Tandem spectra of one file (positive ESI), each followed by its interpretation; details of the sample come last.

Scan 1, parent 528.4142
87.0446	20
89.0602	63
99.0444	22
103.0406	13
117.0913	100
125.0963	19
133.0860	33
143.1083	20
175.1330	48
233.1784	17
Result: Fragments with one fitting formula: 117.0913 C6H13O2+, 99.0444 C5H7O2+, 89.0602 C4H9O2+, 87.0446 C4H7O2+. Often a marker: 89.0602 (polyethylene glycol unit); isomers are possible. RT 3.9 min.

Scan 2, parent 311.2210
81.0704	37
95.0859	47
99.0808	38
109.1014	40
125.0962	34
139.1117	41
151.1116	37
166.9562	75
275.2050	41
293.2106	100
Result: Tentative composition C18H31O4+. RT 4.2 min.
Peak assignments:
81.0704 C6H9+
95.0859 C7H11+
99.0808 C6H11O+
109.1014 C8H13+
139.1117 C9H15O+
151.1116 C10H15O+
293.2106 C18H29O3+ (H2O lost)

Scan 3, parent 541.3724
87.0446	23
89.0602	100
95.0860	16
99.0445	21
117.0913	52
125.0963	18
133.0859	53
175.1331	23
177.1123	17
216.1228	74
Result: Fragments with one fitting formula: 117.0913 C6H13O2+, 99.0445 C5H7O2+, 95.0860 C7H11+, 89.0602 C4H9O2+, 87.0446 C4H7O2+. Often a marker: 89.0602 (polyethylene glycol unit); isomers are possible. RT 3.9 min.

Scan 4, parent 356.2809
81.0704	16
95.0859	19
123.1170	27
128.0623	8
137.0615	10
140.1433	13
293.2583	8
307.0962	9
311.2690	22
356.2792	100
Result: Likely formula C20H37NO4 ([M+H]+, ion C20H38NO4+). Class: Fatty Acyls. A better scan would help confirm this. RT 3.9 min.
Peak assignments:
81.0704 C6H9+
95.0859 C7H11+
123.1170 C9H15+
128.0623 C10H8+•
140.1433 C9H18N+
356.2792 precursor
Chance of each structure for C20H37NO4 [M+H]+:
COC(=O)CCCCCCCCC(=O)OC1CC(C)(C)NC(C)(C)C1 (in silico), p=16%
something else, p=84%

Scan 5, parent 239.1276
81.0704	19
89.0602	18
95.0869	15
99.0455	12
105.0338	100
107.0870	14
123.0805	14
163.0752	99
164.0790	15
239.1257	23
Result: Likely formula C13H18O4 ([M+H]+, ion C13H19O4+). Class: Benzene and substituted derivatives. RT 3.9 min.
Peak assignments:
81.0704 C6H9+
89.0602 C4H9O2+
105.0338 C7H5O+
123.0805 C8H11O+
163.0752 C10H11O2+ (C3H8O2 lost)
239.1257 precursor
Chance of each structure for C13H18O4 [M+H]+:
1-(2-hydroxypropoxy)propan-2-yl benzoate, CC(O)COCC(C)OC(=O)c1ccccc1, p=14%
something else, p=86%

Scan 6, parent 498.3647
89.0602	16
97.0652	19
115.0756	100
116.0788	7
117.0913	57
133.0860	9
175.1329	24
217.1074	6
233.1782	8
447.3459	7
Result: Likely formula C24H48O9 ([M+NH4]+, ion C24H52NO9+). RT 4.0 min.
Peak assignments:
89.0602 C4H9O2+
97.0652 C6H9O+
115.0756 C6H11O2+
117.0913 C6H13O2+
175.1329 C9H19O3+
217.1074 C10H17O5+

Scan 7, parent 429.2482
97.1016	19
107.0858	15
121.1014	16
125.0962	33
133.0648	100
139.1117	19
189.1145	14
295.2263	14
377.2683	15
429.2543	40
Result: The ion is C22H37O8+. A better scan would help confirm this. RT 4.2 min.
Peak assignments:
97.1016 C7H13+
107.0858 C8H11+
121.1014 C9H13+
133.0648 C9H9O+
139.1117 C9H15O+
295.2263 C18H31O3+

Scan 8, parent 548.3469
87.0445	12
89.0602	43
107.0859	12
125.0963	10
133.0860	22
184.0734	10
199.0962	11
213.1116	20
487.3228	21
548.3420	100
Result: Fragments with one fitting formula: 107.0859 C8H11+, 89.0602 C4H9O2+, 87.0445 C4H7O2+. Often a marker: 89.0602 (polyethylene glycol unit); isomers are possible. RT 4.0 min.

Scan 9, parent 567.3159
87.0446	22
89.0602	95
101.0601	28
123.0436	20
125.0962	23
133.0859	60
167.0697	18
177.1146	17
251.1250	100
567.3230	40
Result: Tentative composition C28H48NaO10+. The call may need more than this one scan. RT 4.2 min.
Peak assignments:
87.0446 C4H7O2+
89.0602 C4H9O2+
101.0601 C5H9O2+
123.0436 C7H7O2+
167.0697 C9H11O3+
251.1250 C12H20NaO4+

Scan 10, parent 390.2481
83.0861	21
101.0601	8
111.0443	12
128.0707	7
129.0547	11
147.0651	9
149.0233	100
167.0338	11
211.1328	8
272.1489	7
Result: Fragments with one fitting formula: 129.0547 C6H9O3+, 128.0707 C6H10NO2+, 111.0443 C6H7O2+, 101.0601 C5H9O2+, 83.0861 C6H11+. RT 4.1 min.

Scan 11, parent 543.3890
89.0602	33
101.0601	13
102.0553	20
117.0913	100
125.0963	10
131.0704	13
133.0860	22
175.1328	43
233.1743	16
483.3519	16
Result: Fragments with one fitting formula: 131.0704 C6H11O3+, 117.0913 C6H13O2+, 102.0553 C4H8NO2+, 101.0601 C5H9O2+, 89.0602 C4H9O2+. Often a marker: 89.0602 (polyethylene glycol unit); isomers are possible. RT 4.0 min.

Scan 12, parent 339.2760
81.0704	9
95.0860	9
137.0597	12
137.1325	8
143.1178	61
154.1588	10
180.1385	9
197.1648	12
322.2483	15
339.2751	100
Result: Likely formula C18H34N4O2 ([M+H]+, ion C18H35N4O2+). RT 3.8 min.
Peak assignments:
81.0704 C6H9+
95.0860 C7H11+
137.0597 C8H9O2+
137.1325 C10H17+
143.1178 C7H15N2O+
154.1588 C10H20N+
180.1385 C11H18NO+
197.1648 C11H21N2O+
322.2483 C18H32N3O2+ (NH3 lost)
339.2751 precursor
Chance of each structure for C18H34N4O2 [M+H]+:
CC1(C)CC(N=C=O)CC(C)(CNC(=O)NCCCCCCN)C1 (in silico), p=20%
something else, p=80%

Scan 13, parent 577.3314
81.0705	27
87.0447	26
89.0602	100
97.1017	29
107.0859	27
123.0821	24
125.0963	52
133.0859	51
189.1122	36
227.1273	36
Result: Tentative composition C30H50NaO9+. The call may need more than this one scan. RT 4.1 min.
Peak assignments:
81.0705 C6H9+
87.0447 C4H7O2+
89.0602 C4H9O2+
97.1017 C7H13+
107.0859 C8H11+
189.1122 C9H17O4+
227.1273 C12H19O4+

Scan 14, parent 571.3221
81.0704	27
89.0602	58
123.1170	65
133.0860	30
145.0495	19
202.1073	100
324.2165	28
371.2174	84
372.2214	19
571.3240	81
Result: Fragments with one fitting formula: 123.1170 C9H15+, 89.0602 C4H9O2+, 81.0704 C6H9+. Often a marker: 89.0602 (polyethylene glycol unit); isomers are possible. RT 4.0 min.

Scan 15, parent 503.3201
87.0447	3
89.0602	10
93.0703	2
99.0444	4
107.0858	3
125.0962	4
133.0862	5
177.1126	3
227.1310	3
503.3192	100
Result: Tentative composition C24H48NaO9+. Another ion of the same compound would help confirm this. RT 4.0 min.

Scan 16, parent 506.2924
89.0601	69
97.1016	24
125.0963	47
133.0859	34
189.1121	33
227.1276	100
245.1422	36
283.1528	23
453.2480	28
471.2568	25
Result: Losses from the precursor: H2O + NH3 to 471.2568. Fragments with one fitting formula: 97.1016 C7H13+, 89.0601 C4H9O2+. Often a marker: 89.0601 (polyethylene glycol unit); isomers are possible. RT 4.1 min.

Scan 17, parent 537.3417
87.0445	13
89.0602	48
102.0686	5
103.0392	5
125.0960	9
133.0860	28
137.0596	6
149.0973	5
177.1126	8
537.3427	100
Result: Fragments with one fitting formula: 103.0392 C4H7O3+, 89.0602 C4H9O2+, 87.0445 C4H7O2+. Often a marker: 89.0602 (polyethylene glycol unit); isomers are possible. RT 3.8 min.

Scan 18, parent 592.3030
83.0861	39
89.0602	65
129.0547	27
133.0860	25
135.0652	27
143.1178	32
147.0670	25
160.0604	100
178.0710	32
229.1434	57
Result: Fragments with one fitting formula: 143.1178 C7H15N2O+, 129.0547 C6H9O3+, 89.0602 C4H9O2+, 83.0861 C6H11+. Often a marker: 89.0602 (polyethylene glycol unit); isomers are possible. RT 3.9 min.

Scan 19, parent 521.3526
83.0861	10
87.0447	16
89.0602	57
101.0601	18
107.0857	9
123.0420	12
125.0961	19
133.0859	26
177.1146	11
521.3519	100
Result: Fragments with one fitting formula: 107.0857 C8H11+, 101.0601 C5H9O2+, 89.0602 C4H9O2+, 87.0447 C4H7O2+, 83.0861 C6H11+. Often a marker: 89.0602 (polyethylene glycol unit); isomers are possible. RT 4.2 min.

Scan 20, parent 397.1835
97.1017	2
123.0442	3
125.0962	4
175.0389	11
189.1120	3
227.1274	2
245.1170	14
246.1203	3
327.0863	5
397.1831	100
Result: Likely formula C18H30O8 ([M+Na]+, ion C18H30NaO8+). Another ion of the same compound would help confirm this. RT 4.0 min.
Peak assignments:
97.1017 C7H13+
123.0442 C7H7O2+
175.0389 C10H7O3+
189.1120 C9H17O4+
227.1274 C12H19O4+
245.1170 C15H17O3+
397.1831 precursor

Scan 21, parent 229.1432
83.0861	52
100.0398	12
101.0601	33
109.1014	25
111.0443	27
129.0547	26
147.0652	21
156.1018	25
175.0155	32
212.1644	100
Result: Likely formula C12H20O4 ([M+H]+, ion C12H21O4+). RT 4.0 min.
Peak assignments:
83.0861 C6H11+
101.0601 C5H9O2+
109.1014 C8H13+
111.0443 C6H7O2+
129.0547 C6H9O3+
147.0652 C6H11O4+ (C6H10 lost)
Chance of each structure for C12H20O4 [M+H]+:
1,8-dioxacyclotetradecane-2,7-dione, O=C1CCCCC(=O)OCCCCCCO1, p=10%
2-pentyl-1,3-dioxonane-4,9-dione, CCCCCC1OC(=O)CCCCC(=O)O1, p=7%
something else, p=83%

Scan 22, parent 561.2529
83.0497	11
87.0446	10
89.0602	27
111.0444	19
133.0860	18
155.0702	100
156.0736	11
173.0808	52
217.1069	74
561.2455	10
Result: Formula candidates: C26H41O13+ 0.83; C24H42NaO13+ 0.09. If right, neutral C26H40O13, [M+H]+. Assuming C26H41O13+: assigned ions: 217.1069 C10H17O5+, 173.0808 C8H13O4+, 155.0702 C8H11O3+, 111.0444 C6H7O2+, 89.0602 C4H9O2+, 87.0446 C4H7O2+, 83.0497 C5H7O+. RT 3.8 min.

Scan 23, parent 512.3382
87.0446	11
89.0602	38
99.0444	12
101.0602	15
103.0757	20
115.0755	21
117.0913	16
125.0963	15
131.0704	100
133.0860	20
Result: Fragments with one fitting formula: 131.0704 C6H11O3+, 117.0913 C6H13O2+, 115.0755 C6H11O2+, 103.0757 C5H11O2+, 101.0602 C5H9O2+, 99.0444 C5H7O2+, 89.0602 C4H9O2+, 87.0446 C4H7O2+. Often a marker: 89.0602 (polyethylene glycol unit); isomers are possible. RT 4.1 min.

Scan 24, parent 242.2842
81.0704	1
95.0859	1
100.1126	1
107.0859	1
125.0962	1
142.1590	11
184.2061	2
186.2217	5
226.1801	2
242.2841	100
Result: [M]+ of C16H36N, probably Tetrabutylammonium, CCCC[N+](CCCC)(CCCC)CCCC. Class: Organonitrogen compounds. RT 4.0 min.
Peak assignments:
100.1126 C6H14N+
142.1590 C9H20N+
184.2061 C12H26N+ (C4H10 lost)
186.2217 C12H28N+ (C4H8 lost)
242.2841 precursor
Chance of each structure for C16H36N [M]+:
Tetrabutylammonium, CCCC[N+](CCCC)(CCCC)CCCC, p=81%
something else, p=19%

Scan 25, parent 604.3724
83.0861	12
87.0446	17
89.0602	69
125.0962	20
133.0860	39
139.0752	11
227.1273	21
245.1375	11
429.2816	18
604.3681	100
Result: Fragments with one fitting formula: 89.0602 C4H9O2+, 87.0446 C4H7O2+, 83.0861 C6H11+. Often a marker: 89.0602 (polyethylene glycol unit); isomers are possible. RT 4.1 min.

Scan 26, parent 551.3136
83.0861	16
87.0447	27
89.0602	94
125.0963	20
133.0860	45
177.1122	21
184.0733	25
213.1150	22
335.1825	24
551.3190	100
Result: Fragments with one fitting formula: 89.0602 C4H9O2+, 87.0447 C4H7O2+, 83.0861 C6H11+. Often a marker: 89.0602 (polyethylene glycol unit); isomers are possible. RT 4.0 min.

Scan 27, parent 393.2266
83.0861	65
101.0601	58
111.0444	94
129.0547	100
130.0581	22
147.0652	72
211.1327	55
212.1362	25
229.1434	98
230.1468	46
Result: Tentative composition C22H33O6+. Another ion of the same compound would help confirm this. RT 3.9 min.
Peak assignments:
83.0861 C6H11+
101.0601 C5H9O2+
111.0444 C6H7O2+
129.0547 C6H9O3+
147.0652 C6H11O4+
211.1327 C12H19O3+
229.1434 C12H21O4+

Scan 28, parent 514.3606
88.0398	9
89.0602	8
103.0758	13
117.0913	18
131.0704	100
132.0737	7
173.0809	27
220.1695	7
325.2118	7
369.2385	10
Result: Tentative composition C24H52NO10+. A better scan would help confirm this. RT 4.0 min.
Peak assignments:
89.0602 C4H9O2+
103.0758 C5H11O2+
117.0913 C6H13O2+
131.0704 C6H11O3+
173.0809 C8H13O4+
220.1695 C14H22NO+

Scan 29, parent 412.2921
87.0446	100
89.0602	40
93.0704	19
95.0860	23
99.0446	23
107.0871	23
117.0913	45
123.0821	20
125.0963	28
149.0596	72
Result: Likely formula C19H38O8 ([M+NH4]+, ion C19H42NO8+). RT 3.9 min.
Peak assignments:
87.0446 C4H7O2+
89.0602 C4H9O2+
93.0704 C7H9+
95.0860 C7H11+
99.0446 C5H7O2+
117.0913 C6H13O2+
149.0596 C9H9O2+

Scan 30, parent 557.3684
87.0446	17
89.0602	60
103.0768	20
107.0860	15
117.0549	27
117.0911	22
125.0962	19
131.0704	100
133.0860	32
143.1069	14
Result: Formula candidates: C30H53O9+ 0.65. If right, neutral C30H52O9, [M+H]+. Assuming C30H53O9+: peaks explained: 143.1069 C8H15O2+, 131.0704 C6H11O3+, 117.0911 C6H13O2+, 117.0549 C5H9O3+, 107.0860 C8H11+, 89.0602 C4H9O2+, 87.0446 C4H7O2+. RT 4.1 min.

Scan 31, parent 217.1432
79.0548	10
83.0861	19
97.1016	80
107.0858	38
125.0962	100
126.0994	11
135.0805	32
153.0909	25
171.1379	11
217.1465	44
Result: [M+H]+ of C11H20O4; best candidate, uncertain: azelaic acid monoethyl ester, CCOC(=O)CCCCCCCC(=O)O. RT 4.0 min.
Peak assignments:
79.0548 C6H7+
83.0861 C6H11+
97.1016 C7H13+
107.0858 C8H11+
135.0805 C9H11O+ (C2H10O3 lost)
153.0909 C9H13O2+ (C2H8O2 lost)
171.1379 C10H19O2+ (CH2O2 lost)
Chance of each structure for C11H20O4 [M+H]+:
azelaic acid monoethyl ester, CCOC(=O)CCCCCCCC(=O)O, p=54%
Undecanedioic acid, O=C(O)CCCCCCCCCC(=O)O, p=3%
something else, p=43%

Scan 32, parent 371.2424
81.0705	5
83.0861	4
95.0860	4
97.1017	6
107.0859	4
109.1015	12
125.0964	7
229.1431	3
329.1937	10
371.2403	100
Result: Fragments with one fitting formula: 109.1015 C8H13+, 107.0859 C8H11+, 97.1017 C7H13+, 95.0860 C7H11+, 83.0861 C6H11+, 81.0705 C6H9+. RT 4.2 min.

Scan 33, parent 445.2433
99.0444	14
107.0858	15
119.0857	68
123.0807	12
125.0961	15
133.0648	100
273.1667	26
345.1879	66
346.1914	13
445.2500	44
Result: Fragments with one fitting formula: 123.0807 C8H11O+, 119.0857 C9H11+, 107.0858 C8H11+, 99.0444 C5H7O2+. RT 4.1 min.

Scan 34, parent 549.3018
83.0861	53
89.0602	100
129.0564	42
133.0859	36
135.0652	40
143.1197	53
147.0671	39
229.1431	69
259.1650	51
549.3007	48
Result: Fragments with one fitting formula: 89.0602 C4H9O2+, 83.0861 C6H11+. Often a marker: 89.0602 (polyethylene glycol unit); isomers are possible. RT 3.9 min.

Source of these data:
Sample origin: Homo sapiens
MS platform: Q Exactive
Preparation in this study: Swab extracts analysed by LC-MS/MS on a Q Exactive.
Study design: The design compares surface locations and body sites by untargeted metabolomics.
Material: skin swab
Area: left
Title: MS Human habitat Group 3
